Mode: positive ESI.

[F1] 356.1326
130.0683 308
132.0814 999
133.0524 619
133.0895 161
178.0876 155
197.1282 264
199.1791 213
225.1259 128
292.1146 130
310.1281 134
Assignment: Neutral losses: CH2O2 to 310.1281. By mass alone: 132.0814 C9H10N+. Eluted at 66 s.

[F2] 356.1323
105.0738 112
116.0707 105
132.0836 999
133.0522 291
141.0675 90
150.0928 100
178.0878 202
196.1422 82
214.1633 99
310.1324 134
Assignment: By mass alone: 150.0928 C9H12NO+, 116.0707 C5H10NO2+. Eluted at 67 s.

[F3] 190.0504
116.0518 123
134.0592 26
144.0461 169 C9H6NO+
146.0583 23
162.0558 999 C9H8NO2+
163.0605 144
Assignment: Ion C10H8NO3+, likely [M+H]+ of C10H7NO3; structure open. A better scan would help confirm this. (p = 0.79). Eluted at 68 s.
Possible structures for C10H7NO3 [M+H]+ (probability): Kynurenic acid, O=C(O)c1cc(=O)c2ccccc2[nH]1 0.20; 8-hydroxy-2-quinolinecarboxylic acid, O=C(O)c1ccc2cccc(O)c2n1 0.05; none of these 0.75

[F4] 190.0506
116.0517 144
134.0611 39
144.0457 161 C9H6NO+
145.0502 47
162.0556 999 C9H8NO2+
163.0589 107
Assignment: [M+H]+ of C10H7NO3, probably Kynurenic acid, O=C(O)c1cc(=O)c2ccccc2[nH]1. Class: Quinolines and derivatives. (p = 0.80). Eluted at 74 s.
Possible structures for C10H7NO3 [M+H]+ (probability): Kynurenic acid, O=C(O)c1cc(=O)c2ccccc2[nH]1 0.80; 8-hydroxy-2-quinolinecarboxylic acid, O=C(O)c1ccc2cccc(O)c2n1 0.05; none of these 0.15

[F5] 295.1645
110.0778 80
119.0533 363
136.0764 999 C8H10NO+
169.1207 80
175.1442 108 C8H19N2O2+
210.0540 76
217.0389 69
251.1507 89
274.1808 71
293.1732 94
Assignment: [M+H]+ of C15H22N2O4; a weak lead is H-Tyr-Ile-OH, CCC(C)C(NC(=O)C(N)Cc1ccc(O)cc1)C(=O)O or something close to it. Class: Carboxylic acids and derivatives. (p = 0.57). Eluted at 107 s.

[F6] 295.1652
95.0899 25
119.0519 251
120.0561 32
121.0673 32
123.1225 23
136.0774 999 C8H10NO+
137.0805 108
169.0530 21
211.0292 22
Assignment: [M+H]+ of C15H22N2O4; a weak lead is H-Tyr-Ile-OH, CCC(C)C(NC(=O)C(N)Cc1ccc(O)cc1)C(=O)O or something close to it. Class: Carboxylic acids and derivatives. A better scan would help confirm this. (p = 0.54). Eluted at 122 s.

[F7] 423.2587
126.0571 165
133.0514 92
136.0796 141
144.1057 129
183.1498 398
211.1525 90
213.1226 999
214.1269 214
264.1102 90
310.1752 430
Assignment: Ion formula C21H35N4O5+; adduct and structure open. A better scan would help confirm this. Eluted at 133 s.

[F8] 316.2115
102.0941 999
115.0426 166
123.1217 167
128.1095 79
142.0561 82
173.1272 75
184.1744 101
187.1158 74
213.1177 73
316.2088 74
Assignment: Tentative composition C16H30NO5+. A better scan would help confirm this. Some main peaks are unassigned, so the spectrum may be mixed. Eluted at 136 s.

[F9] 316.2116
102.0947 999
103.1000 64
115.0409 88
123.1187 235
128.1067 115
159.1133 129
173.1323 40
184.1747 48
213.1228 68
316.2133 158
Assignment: Ion formula C16H30NO5+; adduct and structure open. A better scan would help confirm this. Some main peaks are unassigned, so the spectrum may be mixed. Eluted at 139 s.

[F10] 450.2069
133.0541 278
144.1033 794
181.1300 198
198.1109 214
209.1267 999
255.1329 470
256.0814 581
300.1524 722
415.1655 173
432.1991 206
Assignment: Neutral losses: H2O to 432.1991. By mass alone: 144.1033 C7H14NO2+. Eluted at 139 s.

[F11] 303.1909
98.1008 92
99.1019 37
102.0608 47
116.0710 38
144.1044 215
158.1192 999 C8H16NO2+
159.0900 51
159.1196 145
203.1456 42
209.1238 74
Assignment: Ion C14H27N2O5+, likely [M+H]+ of C14H26N2O5; structure open. A better scan would help confirm this. (p = 0.77). Eluted at 155 s.

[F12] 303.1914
96.0488 44
98.1000 182
102.0537 84
110.0768 36
144.1023 280 C7H14NO2+
158.1188 999 C8H16NO2+
159.1244 70
172.1120 30
209.1296 65 C11H17N2O2+
220.1104 25
Assignment: Ion C14H27N2O5+, likely [M+H]+ of C14H26N2O5; structure open. Class: Carboxylic acids and derivatives. (p = 0.80). Eluted at 156 s.

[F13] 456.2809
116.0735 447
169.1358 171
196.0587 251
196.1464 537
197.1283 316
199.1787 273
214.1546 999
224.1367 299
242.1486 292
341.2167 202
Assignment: Tentative composition C21H38N5O6+. Eluted at 162 s.

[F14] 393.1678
120.0841 88 C5H14NS+
120.9973 89
130.0514 999 C5H8NO3+
136.0764 127 C8H10NO+
154.0502 128 C7H8NO3+
166.0503 106 C8H8NO3+
171.0784 121 C7H11N2O3+
199.0725 79 C8H11N2O4+
200.0561 137 C8H10NO5+
217.0816 383 C8H13N2O5+
Assignment: Ion C16H29N2O7S+, likely [M+H]+ of C16H28N2O7S; structure open. A better scan would help confirm this. (p = 0.82). Eluted at 164 s.

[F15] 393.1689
120.9982 125
130.0518 999
138.0234 200 C3H8NO3S+
153.0683 115
154.0508 306 C7H8NO3+
166.0533 132
186.0224 99 C7H8NO3S+
200.0550 240
217.0818 319 C8H13N2O5+
267.0644 104 C8H15N2O6S+
Assignment: Ion C16H29N2O7S+, likely [M+H]+ of C16H28N2O7S; structure open. (p = 0.85). Eluted at 165 s.

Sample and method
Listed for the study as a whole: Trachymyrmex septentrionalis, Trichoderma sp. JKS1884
Mass spectrometer: maXis
Treatment: untreated (dry)
Time: day 4
Extract: dichloromethane:methanol 2:1
Material: fungus garden
Data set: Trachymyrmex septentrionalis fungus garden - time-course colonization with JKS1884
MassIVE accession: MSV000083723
